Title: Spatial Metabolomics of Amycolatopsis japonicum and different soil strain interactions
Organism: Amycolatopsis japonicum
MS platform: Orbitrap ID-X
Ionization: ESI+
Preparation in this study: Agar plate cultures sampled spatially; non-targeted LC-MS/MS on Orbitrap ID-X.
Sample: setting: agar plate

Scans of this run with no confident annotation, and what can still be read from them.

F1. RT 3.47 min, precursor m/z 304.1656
69.0696|6% [C5H9+] 70.0729|3% 72.0805|20% [C4H10N+] 84.0441|49% [C4H6NO+] 85.0475|18% 86.0961|92% [C5H12N+] 87.0995|48% 130.0497|100% [C5H8NO3+] 131.0532|58% 132.1017|14% [C6H14NO2+] 133.1052|9% 146.0600|3% 153.1102|7% 170.1177|7% [C9H16NO2+] 171.1211|11% 188.0708|16% [C11H10NO2+] 198.1125|8% [C10H16NO3+] 198.1324|3% 199.1159|22% 205.0975|3%
Likely Val-trp, CC(C)C(N)C(=O)NC(Cc1c[nH]c2ccccc12)C(=O)O or a close isomer (C16H21N3O3, [M+H]+). Class: Carboxylic acids and derivatives. This scan alone may not settle the call. (p = 0.72).
Ranked candidates for C16H21N3O3 [M+H]+: Val-trp, CC(C)C(N)C(=O)NC(Cc1c[nH]c2ccccc12)C(=O)O (0.24); 2-(2-aminopentanoylamino)-3-(1H-indol-3-yl)propanoic acid, CCCC(N)C(=O)NC(Cc1c[nH]c2ccccc12)C(=O)O (0.05); not listed (0.71)

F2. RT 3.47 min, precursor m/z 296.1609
68.0492|4% 86.0962|100% [C5H12N+] 128.1069|19% [C7H14NO+] 183.1131|13% [C9H15N2O2+] 225.1239|24% [C11H17N2O3+]
Tentative composition C14H22N3O4+. (p = 0.65)

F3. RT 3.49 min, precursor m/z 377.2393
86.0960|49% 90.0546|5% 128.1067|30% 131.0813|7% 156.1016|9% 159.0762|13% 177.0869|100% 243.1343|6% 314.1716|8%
Ranked ion formulas (unconfirmed): C16H33N4O6+, score 0.88. The first would be C16H32N4O6 as [M+H]+. Under C16H33N4O6+: main product ions: 314.1716 C14H24N3O5+, 243.1343 C11H19N2O4+, 177.0869 C6H13N2O4+, 159.0762 C6H11N2O3+, 156.1016 C8H14NO2+, 131.0813 C5H11N2O2+, 128.1067 C7H14NO+, 90.0546 C3H8NO2+, 86.0960 C5H12N+.

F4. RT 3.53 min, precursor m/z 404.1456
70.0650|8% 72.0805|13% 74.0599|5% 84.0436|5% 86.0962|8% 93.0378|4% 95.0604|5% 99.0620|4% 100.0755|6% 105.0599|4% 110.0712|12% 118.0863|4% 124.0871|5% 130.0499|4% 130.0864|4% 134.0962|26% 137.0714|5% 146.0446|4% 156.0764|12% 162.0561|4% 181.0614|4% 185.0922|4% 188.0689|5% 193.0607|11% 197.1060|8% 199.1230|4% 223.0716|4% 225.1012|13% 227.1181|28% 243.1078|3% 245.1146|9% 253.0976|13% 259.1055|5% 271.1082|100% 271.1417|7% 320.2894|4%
Ranked ion formulas (unconfirmed): C19H22N3O7+, score 0.78. The first would be C19H21N3O7 as [M+H]+. Under C19H22N3O7+: peaks explained: 271.1082 C15H15N2O3+, 253.0976 C15H13N2O2+, 227.1181 C14H15N2O+, 225.1012 C14H13N2O+, 199.1230 C13H15N2+, 193.0607 C9H9N2O3+, 156.0764 C6H10N3O2+, 146.0446 C5H8NO4+, 137.0714 C7H9N2O+, 134.0962 C9H12N+, 130.0864 C6H12NO2+, 130.0499 C5H8NO3+, 124.0871 C6H10N3+, 118.0863 C5H12NO2+, 110.0712 C5H8N3+, 100.0755 C5H10NO+, 95.0604 C5H7N2+, 86.0962 C5H12N+, 84.0436 C4H6NO+, 74.0599 C3H8NO+, 72.0805 C4H10N+, 70.0650 C4H8N+.

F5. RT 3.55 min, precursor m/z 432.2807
70.0649|10% 72.0806|5% 74.0600|6% 84.0444|11% 86.0961|12% 89.0595|100% [C4H9O2+ (piece *CCOCCO)] 110.0714|3% 130.0498|4% 132.1021|6% 133.0860|50% [C6H13O3+ (piece *CCOCCOCCO)] 177.1122|11% [C8H17O4+ (piece *CCOCCOCCOCCO)] 198.1127|13% [C10H16NO3+] 203.7855|3% 269.1289|4% 273.7456|3% 408.7715|3%
[M+NH4]+ of C18H38O10, probably Nonaethylene glycol, OCCOCCOCCOCCOCCOCCOCCOCCOCCO. Class: Organooxygen compounds. (p = 0.80).
Ranked candidates for C18H38O10 [M+NH4]+: Nonaethylene glycol, OCCOCCOCCOCCOCCOCCOCCOCCOCCO (0.80); not listed (0.20)

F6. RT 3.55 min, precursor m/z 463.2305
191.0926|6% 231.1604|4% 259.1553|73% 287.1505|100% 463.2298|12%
No annotation.

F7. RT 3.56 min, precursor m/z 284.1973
57.0697|6% [C4H9+] 69.0699|4% [C5H9+] 70.0651|14% [C4H8N+] 83.0986|5% 84.0807|87% [C5H10N+] 85.0395|22% [C3H5N2O+] 86.0962|30% [C5H12N+] 87.9976|5% 108.0803|6% [C7H10N+] 112.0757|16% [C6H10NO+] 113.0344|6% [C4H5N2O2+] 113.1073|21% [C6H13N2+] 125.0790|5% 126.0913|27% [C7H12NO+] 127.8378|5% 129.1025|6% [C6H13N2O+] 130.0656|9% [C9H8N+] 141.1023|27% [C7H13N2O+] 166.0859|6% [C9H12NO2+] 169.0977|16% [C8H13N2O2+] 197.1651|31% [C11H21N2O+] 225.1605|100% 242.1870|45% 284.1979|15% [precursor]
Likely formula C14H25N3O3 ([M+H]+, ion C14H26N3O3+). (p = 0.76).
Ranked candidates for C14H25N3O3 [M+H]+: CC(=O)NCCCCC1NC(=O)C(CC(C)C)NC1=O (in silico) (0.15); not listed (0.85)

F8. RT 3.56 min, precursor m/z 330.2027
60.0443|5% [C2H6NO+] 69.0697|6% [C5H9+] 70.0650|5% [C4H8N+] 72.0805|17% [C4H10N+] 84.0441|7% [C4H6NO+] 84.0808|6% [C5H10N+] 86.0962|33% [C5H12N+] 100.1120|9% [C6H14N+] 118.0862|9% [C5H12NO2+] 126.0915|5% [C7H12NO+] 126.8472|3% 128.1069|100% [C7H14NO+] 130.0501|12% [C5H8NO3+] 139.1231|14% [C8H15N2+] 157.1342|5% [C8H17N2O+] 167.1185|5% [C9H15N2O+] 171.1128|4% 185.1283|7% [C9H17N2O2+] 195.1130|5% [C10H15N2O2+] 212.0134|5% 217.1187|7% [C9H17N2O4+]
Likely formula C15H27N3O5 ([M+H]+, ion C15H28N3O5+). Class: Carboxylic acids and derivatives. (p = 0.82)

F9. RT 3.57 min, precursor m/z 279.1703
70.0649|4% 82.0523|18% 83.0602|10% [C4H7N2+] 84.0442|7% [C4H6NO+] 86.0961|9% [C5H12N+] 91.0540|3% 95.0601|18% [C5H7N2+] 97.0282|14% [C5H5O2+] 103.0540|3% 105.0698|4% 107.0602|5% [C6H7N2+] 109.0758|6% [C6H9N2+] 110.0711|41% 117.0700|3% 120.0806|100% [C8H10N+] 121.0281|4% [C7H5O2+] 122.0712|12% 124.0868|31% 131.0489|4% 132.1010|3% 134.0962|11% [C9H12N+] 136.0867|4% 138.0426|9% 139.0865|16% [C7H11N2O+] 144.0809|4% 149.0233|69% [C8H5O3+] 156.0529|3% 156.0767|17% 158.0962|11% [C11H12N+] 167.0816|17% [C8H11N2O2+] 184.0843|34% [C8H12N2O3+•] 185.0914|7% [C8H13N2O3+] 191.0703|34% [C11H11O3+] 219.0575|23% 261.0754|3%
Tentatively H-Leu-Phe-OH, CC(C)CC(N)C(=O)NC(Cc1ccccc1)C(=O)O or a related isomer (C15H22N2O3, [M+H]+). Class: Carboxylic acids and derivatives. (p = 0.50)

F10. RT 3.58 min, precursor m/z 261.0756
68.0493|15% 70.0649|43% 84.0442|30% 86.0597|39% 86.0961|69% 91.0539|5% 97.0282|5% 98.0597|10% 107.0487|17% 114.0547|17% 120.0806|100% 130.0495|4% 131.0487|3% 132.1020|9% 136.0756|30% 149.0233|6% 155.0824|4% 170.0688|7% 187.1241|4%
Low-mass fragments fit 132.1020 C6H14NO2+, 114.0547 C5H8NO2+, 107.0487 C7H7O+, 98.0597 C5H8NO+, 86.0961 C5H12N+, 86.0597 C4H8NO+, 84.0442 C4H6NO+, 70.0649 C4H8N+, 68.0493 C4H6N+.

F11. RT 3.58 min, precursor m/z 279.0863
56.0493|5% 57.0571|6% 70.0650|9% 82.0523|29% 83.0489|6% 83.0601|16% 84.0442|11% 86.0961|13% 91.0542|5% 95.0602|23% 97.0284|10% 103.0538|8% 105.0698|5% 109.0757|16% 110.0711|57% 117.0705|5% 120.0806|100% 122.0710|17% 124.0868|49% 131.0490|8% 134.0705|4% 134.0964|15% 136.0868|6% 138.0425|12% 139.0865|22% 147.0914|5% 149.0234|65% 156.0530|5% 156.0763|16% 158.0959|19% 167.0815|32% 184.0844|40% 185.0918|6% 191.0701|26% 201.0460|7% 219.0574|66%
Low-mass fragments fit 167.0815 C8H11N2O2+, 158.0959 C11H12N+, 156.0763 C6H10N3O2+, 147.0914 C9H11N2+, 139.0865 C7H11N2O+, 136.0868 C7H10N3+, 124.0868 C6H10N3+, 122.0710 C6H8N3+, 120.0806 C8H10N+, 110.0711 C5H8N3+, 109.0757 C6H9N2+, 103.0538 C8H7+, 97.0284 C5H5O2+, 95.0602 C5H7N2+, 91.0542 C7H7+, 86.0961 C5H12N+, 84.0442 C4H6NO+, 83.0601 C4H7N2+, 83.0489 C5H7O+, 70.0650 C4H8N+.

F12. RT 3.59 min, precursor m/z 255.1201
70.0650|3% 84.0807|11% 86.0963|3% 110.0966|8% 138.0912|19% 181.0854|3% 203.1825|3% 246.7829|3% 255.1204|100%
Low-mass fragments fit 138.0912 C8H12NO+, 110.0966 C7H12N+, 86.0963 C5H12N+, 84.0807 C5H10N+, 70.0650 C4H8N+.

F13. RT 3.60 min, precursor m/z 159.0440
55.9342|62% 71.9291|5% 72.0441|4% 72.9369|18% 76.9327|10% 77.0384|5% [C6H5+] 83.0601|7% 90.9475|9% 94.9433|5% 95.0489|18% 96.9608|4% 103.0540|100% [C8H7+] 105.0333|4% 107.9502|4% 113.0708|5% 117.9594|4% 128.9508|6% 131.0490|33% [C9H7O+] 159.0441|5% [precursor]
Likely formula C10H6O2 ([M+H]+, ion C10H7O2+). (p = 0.75).
Ranked candidates for C10H6O2 [M+H]+: 1,2-Naphthoquinone, O=C1C=Cc2ccccc2C1=O (0.21); 1,4-Naphthoquinone, O=C1C=CC(=O)c2ccccc21 (0.18); azulene-1,8-dione, O=C1C=Cc2ccccc(=O)c21 (0.08); azulene-1,7-dione, O=C1C=Cc2cccc(=O)cc21 (0.06); azulene-1,5-dione, O=C1C=Cc2cc(=O)cccc21 (0.05); not listed (0.42)

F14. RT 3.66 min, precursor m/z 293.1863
100.0391|15% [C4H6NO2+] 114.0547|5% [C5H8NO2+] 134.0963|100% [C9H12N+] 142.0497|5% [C6H8NO3+] 148.0993|7% 160.0603|10% 161.0708|14% [C9H9N2O+] 163.0868|4% [C9H11N2O+] 175.0865|36% [C10H11N2O+] 176.0945|100% [C10H12N2O+•] 177.1023|16% [C10H13N2O+] 177.1385|3% 189.1025|5% [C11H13N2O+] 190.1100|7% 203.1179|7% [C12H15N2O+] 205.0975|6% [C11H13N2O2+] 233.0922|3% 247.1073|3%
Tentative composition C16H25N2O3+. (p = 0.58)

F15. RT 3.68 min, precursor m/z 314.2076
58.0650|5% [C3H8N+] 69.0698|19% [C5H9+] 70.0650|6% [C4H8N+] 72.0807|21% [C4H10N+] 84.0442|6% [C4H6NO+] 84.0807|5% [C5H10N+] 86.0963|62% [C5H12N+] 98.0963|38% [C6H12N+] 112.1119|42% [C7H14N+] 118.0861|4% 119.0729|4% 134.0964|39% [C9H12N+] 141.1385|7% [C8H17N2+] 144.1019|3% 150.0913|5% [C9H12NO+] 155.1178|100% [C8H15N2O+] 169.1337|40% [C9H17N2O+] 183.0759|4% 196.0972|3% 197.1283|20% [C10H17N2O2+] 201.1233|86% [C9H17N2O3+]
Likely formula C15H27N3O4 ([M+H]+, ion C15H28N3O4+). Class: Carboxylic acids and derivatives. (p = 0.76)

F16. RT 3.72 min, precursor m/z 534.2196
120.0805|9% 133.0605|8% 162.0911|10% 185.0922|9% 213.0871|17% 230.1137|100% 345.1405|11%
Low-mass fragments fit 120.0805 C8H10N+.
